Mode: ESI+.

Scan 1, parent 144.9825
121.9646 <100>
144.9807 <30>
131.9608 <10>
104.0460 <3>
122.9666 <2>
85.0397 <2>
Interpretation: Likely inorganic or metal-containing ion. Confidence 0.80. RT 9.5 min.

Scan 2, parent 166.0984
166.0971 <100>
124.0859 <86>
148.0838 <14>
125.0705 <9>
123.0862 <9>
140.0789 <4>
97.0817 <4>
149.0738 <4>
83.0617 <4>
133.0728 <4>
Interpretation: Fragments with one fitting formula: 125.0705 C6H9N2O+, 124.0859 C6H10N3+. No formula scored well. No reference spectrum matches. RT 9.6 min.

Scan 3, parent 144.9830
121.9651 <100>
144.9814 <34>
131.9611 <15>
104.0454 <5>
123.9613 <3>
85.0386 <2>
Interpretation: Likely inorganic or metal-containing ion. Confidence 0.80. RT 9.5 min.

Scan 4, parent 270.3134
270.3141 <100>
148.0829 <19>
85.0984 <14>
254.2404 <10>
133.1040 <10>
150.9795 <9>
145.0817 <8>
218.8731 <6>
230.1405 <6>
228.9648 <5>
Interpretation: Ion formula C18H40N+; adduct and structure open. This scan alone may not settle the call. RT 9.6 min.

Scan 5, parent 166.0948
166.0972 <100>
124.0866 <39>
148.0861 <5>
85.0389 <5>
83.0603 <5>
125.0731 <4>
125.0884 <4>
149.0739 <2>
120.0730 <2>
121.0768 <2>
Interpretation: Fragments with one fitting formula: 148.0861 C8H10N3+, 85.0389 C3H5N2O+, 83.0603 C4H7N2+. Tentative formulas, best first: C6H13N3NaO+, score 0.09. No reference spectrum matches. RT 9.5 min.

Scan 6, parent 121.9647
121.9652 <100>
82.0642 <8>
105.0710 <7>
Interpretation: Likely inorganic or metal-containing ion. This scan alone may not settle the call. Confidence 0.62. RT 9.6 min.

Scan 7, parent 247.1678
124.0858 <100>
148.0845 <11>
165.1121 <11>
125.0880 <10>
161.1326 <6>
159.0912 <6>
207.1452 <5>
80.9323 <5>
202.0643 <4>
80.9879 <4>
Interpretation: Tentative composition C12H19N6+. This scan alone may not settle the call. Confidence 0.85. RT 9.6 min.
Peak assignments: 165.1121 C8H13N4+ loss of C4H6N2 | 159.0912 C10H11N2+ loss of C2H8N4 | 124.0858 C6H10N3+ loss of C6H9N3

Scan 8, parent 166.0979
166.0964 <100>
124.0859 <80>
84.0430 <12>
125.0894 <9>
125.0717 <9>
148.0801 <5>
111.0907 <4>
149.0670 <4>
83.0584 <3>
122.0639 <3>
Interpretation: Ion C8H12N3O+, likely [M+H]+ of C8H11N3O; structure open. This scan alone may not settle the call. Confidence 0.75. RT 9.5 min.
Peak assignments: 166.0964 C8H12N3O+ precursor | 124.0859 C6H10N3+ loss of C2H2O | 111.0907 C6H11N2+ loss of C2HNO
Chance of each structure for C8H11N3O [M+H]+: 0.05 CC(=O)Nc1cnc(C)nc1C (in silico) | 0.05 N-(2,5-dimethylpyrimidin-4-yl)acetamide, CC(=O)Nc1nc(C)ncc1C (in silico) | 0.04 N-(4,6-dimethylpyrimidin-2-yl)acetamide, CC(=O)Nc1nc(C)cc(C)n1 | 0.04 1-(4,6-dimethyl-1,3,5-triazin-2-yl)propan-2-one, CC(=O)Cc1nc(C)nc(C)n1 | 0.82 none of these

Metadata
Source: Homo sapiens
Instrument: maXis impact HD
Extract: 90% ethanol-water
Method: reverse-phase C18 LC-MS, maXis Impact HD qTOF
Material: stool (fecal swab)
Title: American Gut Phase 1 - Metabolomics
Keywords: human, stool, fecal, metabolome
